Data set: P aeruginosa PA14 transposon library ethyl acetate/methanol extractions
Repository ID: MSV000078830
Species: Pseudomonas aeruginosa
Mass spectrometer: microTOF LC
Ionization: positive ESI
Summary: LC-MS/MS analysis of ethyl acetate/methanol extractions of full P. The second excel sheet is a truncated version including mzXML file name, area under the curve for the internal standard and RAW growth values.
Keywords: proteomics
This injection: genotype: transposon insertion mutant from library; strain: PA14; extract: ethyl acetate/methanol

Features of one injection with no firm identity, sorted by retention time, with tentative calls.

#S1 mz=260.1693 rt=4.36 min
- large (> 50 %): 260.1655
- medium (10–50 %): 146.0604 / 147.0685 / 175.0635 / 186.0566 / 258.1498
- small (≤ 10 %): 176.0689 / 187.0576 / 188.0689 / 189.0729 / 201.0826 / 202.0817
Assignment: C16H22NO2+; most likely C16H21NO2 as [M+H]+. No structure assigned. (p = 0.74).
Structure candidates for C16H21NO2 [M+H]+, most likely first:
  24% 2-heptyl-3-hydroxy-4(1H)-Quinolone, CCCCCCCc1nc2ccccc2c(O)c1O
  76% not listed
Peaks:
  146.0604 C9H8NO+ (loss of C7H14O)
  188.0689 C11H10NO2+ (loss of C5H12)
  260.1655 C16H22NO2+ (precursor)

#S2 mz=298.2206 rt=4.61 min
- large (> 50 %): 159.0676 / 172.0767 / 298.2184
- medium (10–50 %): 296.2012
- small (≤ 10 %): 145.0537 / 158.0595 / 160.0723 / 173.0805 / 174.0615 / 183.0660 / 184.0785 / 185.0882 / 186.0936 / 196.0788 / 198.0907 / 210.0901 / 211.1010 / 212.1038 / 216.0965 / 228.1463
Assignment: Tentatively CCCCCCCCC=CCc1cc(=O)c2ccccc2[nH]1 or a related isomer (C20H27NO, [M+H]+). Likely class: Quinolines and derivatives. (p = 0.50).
Structure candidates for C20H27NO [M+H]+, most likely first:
  50% CCCCCCCCC=CCc1cc(=O)c2ccccc2[nH]1
  6% 2-[(E)-dec-1-enyl]-1-methylquinolin-4-one, CCCCCCCCC=Cc1cc(=O)c2ccccc2n1C
  4% 2-octyl-1-prop-1-enylquinolin-4-one, CC=Cn1c(CCCCCCCC)cc(=O)c2ccccc21
  40% not listed
Peaks:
  158.0595 C10H8NO+ (loss of C10H20)
  172.0767 C11H10NO+ (loss of C9H18)
  198.0907 C13H12NO+ (loss of C7H16)
  298.2184 C20H28NO+ (precursor)

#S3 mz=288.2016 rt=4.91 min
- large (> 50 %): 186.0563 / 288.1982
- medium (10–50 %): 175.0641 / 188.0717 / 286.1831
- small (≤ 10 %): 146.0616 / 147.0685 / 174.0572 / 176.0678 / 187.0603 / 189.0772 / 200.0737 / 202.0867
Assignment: Reads as calcium adduct ion (CaC17H30N+). (p = 0.56)

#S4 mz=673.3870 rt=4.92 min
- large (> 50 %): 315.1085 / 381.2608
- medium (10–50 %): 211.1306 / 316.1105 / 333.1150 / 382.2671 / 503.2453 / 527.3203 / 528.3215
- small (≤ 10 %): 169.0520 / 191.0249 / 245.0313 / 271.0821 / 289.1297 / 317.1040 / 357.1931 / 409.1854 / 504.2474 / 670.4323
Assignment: Tentatively Rha-Rha-C10-C10, CCCCCCCC(CC(=O)O)OC(=O)CC(CCCCCCC)OC1OC(C)C(O)C(O)C1OC1OC(C)C(O)C(O)C1O or a related isomer (C32H58O13, [M+Na]+). Likely class: Fatty Acyls. (p = 0.65).
Structure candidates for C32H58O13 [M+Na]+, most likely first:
  65% Rha-Rha-C10-C10, CCCCCCCC(CC(=O)O)OC(=O)CC(CCCCCCC)OC1OC(C)C(O)C(O)C1OC1OC(C)C(O)C(O)C1O
  6% CCCCCCCC(CC(=O)O)OC(=O)CC(CCCCCCC)OC1OC(C)C(O)C(OC2OC(C)C(O)C(O)C2O)C1O
  5% CCCCCCCC(CC(=O)O)OC(=O)CC(CCCCCCC)OC1(OC2OC(C)C(O)C(O)C2O)COC(C)C(O)C1O
  4% CCCCCC(C)C(CC(=O)O)OC(=O)CC(OC1OC(C)C(O)C(O)C1OC1OC(C)C(O)C(O)C1O)C(C)CCCCC
  20% not listed
Peaks:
  245.0313 C9H9O8+
  271.0821 C12H15O7+
  289.1297 C13H21O7+
  357.1931 C18H29O7+
  409.1854 C19H30NaO8+

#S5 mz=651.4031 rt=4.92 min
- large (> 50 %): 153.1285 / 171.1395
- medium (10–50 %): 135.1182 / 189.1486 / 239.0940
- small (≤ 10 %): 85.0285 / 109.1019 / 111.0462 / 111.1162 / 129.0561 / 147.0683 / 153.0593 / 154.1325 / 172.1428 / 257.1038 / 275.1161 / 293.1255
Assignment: Tentatively Rha-Rha-C10-C10, CCCCCCCC(CC(=O)O)OC(=O)CC(CCCCCCC)OC1OC(C)C(O)C(O)C1OC1OC(C)C(O)C(O)C1O or a related isomer (C32H58O13, [M+H]+). Likely class: Fatty Acyls. (p = 0.50).
Structure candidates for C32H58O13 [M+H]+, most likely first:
  50% Rha-Rha-C10-C10, CCCCCCCC(CC(=O)O)OC(=O)CC(CCCCCCC)OC1OC(C)C(O)C(O)C1OC1OC(C)C(O)C(O)C1O
  8% CCCCCCCC(CC(=O)O)OC(=O)CC(CCCCCCC)OC1OC(C)C(O)C(OC2OC(C)C(O)C(O)C2O)C1O
  42% not listed
Peaks:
  85.0285 C4H5O2+
  109.1019 C8H13+
  111.1162 C8H15+
  129.0561 C6H9O3+
  135.1182 C10H15+
  153.1285 C10H17O+
  171.1395 C10H19O2+
  189.1486 C10H21O3+
  239.0940 C12H15O5+
  257.1038 C12H17O6+
  293.1255 C12H21O8+

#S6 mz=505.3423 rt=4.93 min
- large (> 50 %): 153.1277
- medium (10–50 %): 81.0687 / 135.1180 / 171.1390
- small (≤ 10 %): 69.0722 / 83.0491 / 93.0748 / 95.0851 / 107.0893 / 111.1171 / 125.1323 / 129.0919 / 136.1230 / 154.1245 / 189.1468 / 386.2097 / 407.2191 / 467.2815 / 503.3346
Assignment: [M+H]+ of C26H48O9; probably Rha-C10-C10, CCCCCCCC(CC(=O)O)OC(=O)CC(CCCCCCC)OC1OC(C)C(O)C(O)C1O or a near isomer. Likely class: Fatty Acyls. (p = 0.77).
Structure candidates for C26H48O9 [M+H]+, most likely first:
  77% Rha-C10-C10, CCCCCCCC(CC(=O)O)OC(=O)CC(CCCCCCC)OC1OC(C)C(O)C(O)C1O
  23% not listed
Peaks:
  81.0687 C6H9+
  83.0491 C5H7O+
  95.0851 C7H11+
  111.1171 C8H15+
  125.1323 C9H17+
  129.0919 C7H13O2+
  135.1180 C10H15+
  153.1277 C10H17O+
  171.1390 C10H19O2+
  189.1468 C10H21O3+

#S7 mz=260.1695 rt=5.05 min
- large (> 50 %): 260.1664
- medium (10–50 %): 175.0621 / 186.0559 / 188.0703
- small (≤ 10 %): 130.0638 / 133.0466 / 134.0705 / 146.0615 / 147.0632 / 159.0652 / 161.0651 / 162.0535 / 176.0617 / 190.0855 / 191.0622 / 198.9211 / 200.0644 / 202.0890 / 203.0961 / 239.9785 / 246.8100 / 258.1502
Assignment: Reads as calcium adduct ion (CaC15H26N+). A better scan would help confirm this. (p = 0.65)

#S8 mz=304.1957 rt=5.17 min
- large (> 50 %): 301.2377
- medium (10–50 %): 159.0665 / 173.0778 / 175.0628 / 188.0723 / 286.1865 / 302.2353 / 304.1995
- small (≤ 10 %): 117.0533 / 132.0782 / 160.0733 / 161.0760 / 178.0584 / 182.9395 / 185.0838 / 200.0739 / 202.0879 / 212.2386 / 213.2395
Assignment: Tentative composition C18H26NO3+. Some main peaks are unassigned, so the spectrum may be mixed.

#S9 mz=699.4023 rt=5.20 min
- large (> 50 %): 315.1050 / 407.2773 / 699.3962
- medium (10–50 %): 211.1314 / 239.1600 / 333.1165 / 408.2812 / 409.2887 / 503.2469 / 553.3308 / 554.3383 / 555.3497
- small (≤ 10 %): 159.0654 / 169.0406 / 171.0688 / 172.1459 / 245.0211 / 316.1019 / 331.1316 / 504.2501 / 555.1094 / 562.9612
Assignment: Tentative composition C34H60NaO13+. A better scan would help confirm this. (p = 0.63).
Peaks:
  159.0654 C7H11O4+
  239.1600 C12H24NaO3+
  409.2887 C22H42NaO5+
  553.3308 C28H50NaO9+ (loss of C6H10O4)
  699.3962 C34H60NaO13+ (precursor)

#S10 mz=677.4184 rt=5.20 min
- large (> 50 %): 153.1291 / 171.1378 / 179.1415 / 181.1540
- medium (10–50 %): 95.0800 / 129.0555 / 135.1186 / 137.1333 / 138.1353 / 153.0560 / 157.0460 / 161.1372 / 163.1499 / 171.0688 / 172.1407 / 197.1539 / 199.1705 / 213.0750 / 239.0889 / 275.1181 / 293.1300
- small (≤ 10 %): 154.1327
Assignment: Tentative composition C34H61O13+. A better scan would help confirm this. (p = 0.71).
Structure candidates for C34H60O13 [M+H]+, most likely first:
  18% CCCCCC=CCCC(CC(=O)OC(CCCCCCC)CC(=O)O)OC1OC(C)C(O)C(O)C1OC1OC(C)C(O)C(O)C1O
  11% CCCCCCC=CCC(CC(=O)O)OC(=O)CC(CCCCCCC)OC1OC(C)C(O)C(O)C1OC1OC(C)C(O)C(O)C1O
  71% not listed
Peaks:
  129.0555 C6H9O3+
  135.1186 C10H15+
  137.1333 C10H17+
  153.0560 C8H9O3+
  153.1291 C10H17O+
  163.1499 C12H19+
  171.1378 C10H19O2+
  179.1415 C12H19O+
  197.1539 C12H21O2+
  199.1705 C12H23O2+
  213.0750 C10H13O5+
  239.0889 C12H15O5+
  293.1300 C23H17+

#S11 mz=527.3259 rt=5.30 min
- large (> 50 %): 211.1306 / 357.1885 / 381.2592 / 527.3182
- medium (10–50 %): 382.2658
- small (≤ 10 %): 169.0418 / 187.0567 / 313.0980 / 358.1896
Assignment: [M+Na]+ of C26H48O9; probably Rha-C10-C10, CCCCCCCC(CC(=O)O)OC(=O)CC(CCCCCCC)OC1OC(C)C(O)C(O)C1O or a near isomer. Likely class: Fatty Acyls. (p = 0.80).
Structure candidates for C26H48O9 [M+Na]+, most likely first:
  80% Rha-C10-C10, CCCCCCCC(CC(=O)O)OC(=O)CC(CCCCCCC)OC1OC(C)C(O)C(O)C1O
  20% not listed
Peaks:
  187.0567 C6H12NaO5+
  381.2592 C20H38NaO5+ (loss of C6H10O4)
  527.3182 C26H48NaO9+ (precursor)

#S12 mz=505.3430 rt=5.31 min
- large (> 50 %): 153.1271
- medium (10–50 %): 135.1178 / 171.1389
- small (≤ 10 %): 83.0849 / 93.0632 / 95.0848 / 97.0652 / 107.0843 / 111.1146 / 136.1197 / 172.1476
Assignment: [M+H]+ of C26H48O9; probably Rha-C10-C10, CCCCCCCC(CC(=O)O)OC(=O)CC(CCCCCCC)OC1OC(C)C(O)C(O)C1O or a near isomer. Likely class: Fatty Acyls. (p = 0.79).
Structure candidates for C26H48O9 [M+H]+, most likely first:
  79% Rha-C10-C10, CCCCCCCC(CC(=O)O)OC(=O)CC(CCCCCCC)OC1OC(C)C(O)C(O)C1O
  21% not listed
Peaks:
  83.0849 C6H11+
  95.0848 C7H11+
  97.0652 C6H9O+
  107.0843 C8H11+
  135.1178 C10H15+
  153.1271 C10H17O+
  171.1389 C10H19O2+

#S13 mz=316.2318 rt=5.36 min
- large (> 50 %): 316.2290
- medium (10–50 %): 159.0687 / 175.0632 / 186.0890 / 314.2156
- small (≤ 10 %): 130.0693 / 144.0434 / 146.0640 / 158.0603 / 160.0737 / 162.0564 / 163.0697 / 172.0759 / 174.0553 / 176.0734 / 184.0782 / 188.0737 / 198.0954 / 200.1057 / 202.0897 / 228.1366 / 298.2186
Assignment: Tentative composition C20H30NO2+. (p = 0.77).
Peaks:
  144.0434 C9H6NO+ (loss of C11H24O)
  158.0603 C10H8NO+ (loss of C10H22O)
  162.0564 C9H8NO2+ (loss of C11H22)
  172.0759 C11H10NO+ (loss of C9H20O)
  174.0553 C10H8NO2+ (loss of C10H22)
  200.1057 C13H14NO+ (loss of C7H16O)
  228.1366 C15H18NO+ (loss of C5H12O)
  298.2186 C20H28NO+ (loss of H2O)
  316.2290 C20H30NO2+ (precursor)

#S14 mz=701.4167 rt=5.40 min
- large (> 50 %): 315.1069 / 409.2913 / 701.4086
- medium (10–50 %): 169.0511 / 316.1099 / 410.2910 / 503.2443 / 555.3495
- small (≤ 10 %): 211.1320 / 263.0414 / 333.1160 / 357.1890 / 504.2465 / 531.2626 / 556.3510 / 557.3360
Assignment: Tentatively CCCCCCCCCC(CC(=O)O)OC(=O)CC(CCCCCCC)OC1OC(C)C(O)C(O)C1OC1OC(C)C(O)C(O)C1O or a related isomer (C34H62O13, [M+Na]+). Likely class: Fatty Acyls. (p = 0.52).
Structure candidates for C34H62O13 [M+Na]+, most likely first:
  38% CCCCCCCCCC(CC(=O)O)OC(=O)CC(CCCCCCC)OC1OC(C)C(O)C(O)C1OC1OC(C)C(O)C(O)C1O
  62% not listed
Peaks:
  169.0511 C8H9O4+
  263.0414 C9H11O9+
  555.3495 C28H52NaO9+ (loss of C6H10O4)
  701.4086 C34H62NaO13+ (precursor)

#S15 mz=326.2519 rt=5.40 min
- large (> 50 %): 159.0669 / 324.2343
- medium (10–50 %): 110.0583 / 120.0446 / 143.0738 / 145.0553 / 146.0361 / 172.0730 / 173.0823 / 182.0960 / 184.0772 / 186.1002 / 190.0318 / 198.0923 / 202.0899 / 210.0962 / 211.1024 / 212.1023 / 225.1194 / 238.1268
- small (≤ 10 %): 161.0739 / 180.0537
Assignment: Tentative composition C22H32NO+. A better scan would help confirm this.

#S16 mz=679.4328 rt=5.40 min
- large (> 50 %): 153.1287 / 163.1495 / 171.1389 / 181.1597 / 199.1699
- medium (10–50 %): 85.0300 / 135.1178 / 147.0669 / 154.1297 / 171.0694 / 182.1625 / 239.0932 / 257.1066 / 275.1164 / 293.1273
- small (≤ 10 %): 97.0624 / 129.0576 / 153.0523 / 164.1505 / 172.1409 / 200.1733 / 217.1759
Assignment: Tentatively CCCCCCCCCC(CC(=O)OC(CCCCCCC)CC(=O)O)OC1OC(C)C(O)C(O)C1OC1OC(C)C(O)C(O)C1O or a related isomer (C34H62O13, [M+H]+). Likely class: Fatty Acyls. (p = 0.52).
Structure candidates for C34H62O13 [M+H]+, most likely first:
  18% CCCCCCCCCC(CC(=O)OC(CCCCCCC)CC(=O)O)OC1OC(C)C(O)C(O)C1OC1OC(C)C(O)C(O)C1O
  14% CCCCCCCCCC(CC(=O)O)OC(=O)CC(CCCCCCC)OC1OC(C)C(O)C(O)C1OC1OC(C)C(O)C(O)C1O
  68% not listed
Peaks:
  85.0300 C4H5O2+
  135.1178 C10H15+
  147.0669 C6H11O4+
  153.1287 C10H17O+
  163.1495 C12H19+
  171.1389 C10H19O2+
  181.1597 C12H21O+
  199.1699 C12H23O2+
  239.0932 C12H15O5+

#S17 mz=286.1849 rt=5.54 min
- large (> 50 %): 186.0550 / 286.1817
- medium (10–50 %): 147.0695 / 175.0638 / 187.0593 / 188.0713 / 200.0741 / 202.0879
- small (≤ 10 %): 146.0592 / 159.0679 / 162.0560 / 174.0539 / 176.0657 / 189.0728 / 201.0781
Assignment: Reads as calcium adduct ion (CaC15H29NNa+). (p = 0.79)

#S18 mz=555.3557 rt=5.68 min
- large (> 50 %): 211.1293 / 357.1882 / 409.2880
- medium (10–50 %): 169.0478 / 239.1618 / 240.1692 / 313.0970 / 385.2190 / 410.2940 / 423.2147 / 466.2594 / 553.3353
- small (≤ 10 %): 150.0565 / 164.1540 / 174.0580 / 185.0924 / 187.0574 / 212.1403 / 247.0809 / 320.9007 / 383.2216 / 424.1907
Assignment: Tentatively CCCCCCCCCC(CC(=O)O)OC(=O)CC(CCCCCCC)OC1OC(C)C(O)C(O)C1O or a related isomer (C28H52O9, [M+Na]+). (p = 0.51).
Structure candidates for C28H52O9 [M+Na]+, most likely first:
  41% CCCCCCCCCC(CC(=O)O)OC(=O)CC(CCCCCCC)OC1OC(C)C(O)C(O)C1O
  14% CCCCCCCCCC(CC(=O)OC(CCCCCCC)CC(=O)O)OC1OC(C)C(O)C(O)C1O
  45% not listed
Peaks:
  187.0574 C6H12NaO5+
  211.1293 C10H20NaO3+
  409.2880 C22H42NaO5+ (loss of C6H10O4)

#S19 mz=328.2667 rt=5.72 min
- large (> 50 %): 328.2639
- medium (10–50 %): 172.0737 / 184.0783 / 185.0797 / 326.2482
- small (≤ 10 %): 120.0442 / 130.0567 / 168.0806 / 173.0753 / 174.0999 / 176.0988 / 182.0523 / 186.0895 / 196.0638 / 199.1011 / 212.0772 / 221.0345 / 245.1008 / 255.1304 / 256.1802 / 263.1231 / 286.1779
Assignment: Tentative composition C22H34NO+. A better scan would help confirm this.

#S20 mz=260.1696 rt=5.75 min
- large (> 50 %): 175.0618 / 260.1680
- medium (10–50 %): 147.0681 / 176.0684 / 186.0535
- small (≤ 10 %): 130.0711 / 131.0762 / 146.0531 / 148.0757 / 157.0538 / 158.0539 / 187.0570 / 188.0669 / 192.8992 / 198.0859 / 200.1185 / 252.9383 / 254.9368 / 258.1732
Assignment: Reads as calcium adduct ion (CaC15H26N+). A better scan would help confirm this. (p = 0.70)

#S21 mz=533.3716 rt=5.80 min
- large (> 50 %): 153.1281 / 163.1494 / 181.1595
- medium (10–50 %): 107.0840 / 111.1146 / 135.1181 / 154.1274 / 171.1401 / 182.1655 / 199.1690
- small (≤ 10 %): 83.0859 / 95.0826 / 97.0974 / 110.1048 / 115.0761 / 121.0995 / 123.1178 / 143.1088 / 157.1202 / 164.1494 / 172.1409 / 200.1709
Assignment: Tentatively CCCCCCCCCC(CC(=O)OC(CCCCCCC)CC(=O)O)OC1OC(C)C(O)C(O)C1O or a related isomer (C28H52O9, [M+H]+). Likely class: Fatty Acyls. (p = 0.52).
Structure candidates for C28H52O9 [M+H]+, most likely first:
  26% CCCCCCCCCC(CC(=O)OC(CCCCCCC)CC(=O)O)OC1OC(C)C(O)C(O)C1O
  18% CCCCCCCCCC(CC(=O)O)OC(=O)CC(CCCCCCC)OC1OC(C)C(O)C(O)C1O
  56% not listed
Peaks:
  83.0859 C6H11+
  107.0840 C8H11+
  115.0761 C6H11O2+
  121.0995 C9H13+
  123.1178 C9H15+
  135.1181 C10H15+
  153.1281 C10H17O+
  163.1494 C12H19+
  181.1595 C12H21O+
  199.1690 C12H23O2+

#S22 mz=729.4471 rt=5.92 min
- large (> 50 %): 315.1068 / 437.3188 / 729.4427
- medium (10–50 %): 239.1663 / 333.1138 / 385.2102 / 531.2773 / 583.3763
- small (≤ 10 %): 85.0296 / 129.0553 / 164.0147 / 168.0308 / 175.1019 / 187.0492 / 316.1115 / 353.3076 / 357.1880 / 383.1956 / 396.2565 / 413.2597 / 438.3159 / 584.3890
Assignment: C36H66NaO13+; most likely C36H66O13 as [M+Na]+. No structure assigned. (p = 0.82).
Structure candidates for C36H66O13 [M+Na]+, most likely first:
  48% CCCCCCCCCC(CC(=O)O)OC(=O)CC(CCCCCCCCC)OC1OC(C)C(O)C(O)C1OC1OC(C)C(O)C(O)C1O
  52% not listed
Peaks:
  85.0296 C4H5O2+
  129.0553 C6H9O3+
  239.1663 C14H23O3+
  353.3076 C22H41O3+
  437.3188 C24H46NaO5+
  583.3763 C30H56NaO9+ (loss of C6H10O4)
  729.4427 C36H66NaO13+ (precursor)
